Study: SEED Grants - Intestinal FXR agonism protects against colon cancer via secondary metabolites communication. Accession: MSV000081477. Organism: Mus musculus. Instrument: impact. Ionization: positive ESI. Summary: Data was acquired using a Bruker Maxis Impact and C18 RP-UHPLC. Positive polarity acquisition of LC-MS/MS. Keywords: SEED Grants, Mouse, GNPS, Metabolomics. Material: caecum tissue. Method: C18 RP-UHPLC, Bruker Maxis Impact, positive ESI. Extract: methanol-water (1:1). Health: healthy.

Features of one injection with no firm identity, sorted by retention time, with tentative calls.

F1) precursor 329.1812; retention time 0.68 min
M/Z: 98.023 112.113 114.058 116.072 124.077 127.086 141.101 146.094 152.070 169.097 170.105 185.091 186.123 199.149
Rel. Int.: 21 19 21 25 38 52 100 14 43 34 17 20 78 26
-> Fragments with one fitting formula: 169.097 C8H13N2O2+, 152.070 C8H10NO2+, 98.023 C4H4NO2+.

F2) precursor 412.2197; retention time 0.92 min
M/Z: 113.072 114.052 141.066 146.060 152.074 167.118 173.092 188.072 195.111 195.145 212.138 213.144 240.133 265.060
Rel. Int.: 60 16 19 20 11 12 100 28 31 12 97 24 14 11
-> Fragments with one fitting formula: 173.092 C7H13N2O3+, 141.066 C6H9N2O2+.

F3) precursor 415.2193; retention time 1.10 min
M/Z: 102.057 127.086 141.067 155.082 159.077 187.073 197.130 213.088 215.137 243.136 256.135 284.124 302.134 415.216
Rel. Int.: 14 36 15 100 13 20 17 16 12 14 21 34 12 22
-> Fragments with one fitting formula: 155.082 C7H11N2O2+, 127.086 C6H11N2O+.

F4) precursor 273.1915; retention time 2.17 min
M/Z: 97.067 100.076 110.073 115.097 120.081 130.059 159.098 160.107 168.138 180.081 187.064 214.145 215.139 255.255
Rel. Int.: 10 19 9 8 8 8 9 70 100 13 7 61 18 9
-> Fragments with one fitting formula: 168.138 C10H18NO+, 115.097 C4H11N4+, 100.076 C5H10NO+.

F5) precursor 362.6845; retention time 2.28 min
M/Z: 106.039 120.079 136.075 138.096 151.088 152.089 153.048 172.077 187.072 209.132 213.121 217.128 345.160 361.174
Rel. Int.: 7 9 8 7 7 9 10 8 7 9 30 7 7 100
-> No annotation.

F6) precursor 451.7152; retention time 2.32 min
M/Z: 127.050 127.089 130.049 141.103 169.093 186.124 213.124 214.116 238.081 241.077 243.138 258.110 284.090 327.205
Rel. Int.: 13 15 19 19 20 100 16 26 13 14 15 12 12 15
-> Fragments with one fitting formula: 141.103 C7H13N2O+, 127.050 C5H7N2O2+.

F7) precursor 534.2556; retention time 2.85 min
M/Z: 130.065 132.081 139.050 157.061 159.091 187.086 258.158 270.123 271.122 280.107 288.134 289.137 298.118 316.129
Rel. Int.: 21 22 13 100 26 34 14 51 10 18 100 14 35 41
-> Tentative composition C25H36N5O8+.
Peaks: 130.065 C9H8N+; 132.081 C9H10N+; 139.050 C6H7N2O2+; 157.061 C6H9N2O3+; 159.091 C10H11N2+; 187.086 C11H11N2O+; 270.123 C15H16N3O2+; 271.122 C19H15N2+; 288.134 C15H18N3O3+; 298.118 C16H16N3O3+; 316.129 C16H18N3O4+

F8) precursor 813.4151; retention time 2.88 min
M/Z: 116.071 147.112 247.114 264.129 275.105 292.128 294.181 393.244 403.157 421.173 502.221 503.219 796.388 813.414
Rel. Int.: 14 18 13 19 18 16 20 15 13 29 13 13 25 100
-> Losses from the precursor: NH3 to 796.388. Fragments with one fitting formula: 147.112 C6H15N2O2+, 116.071 C5H10NO2+.
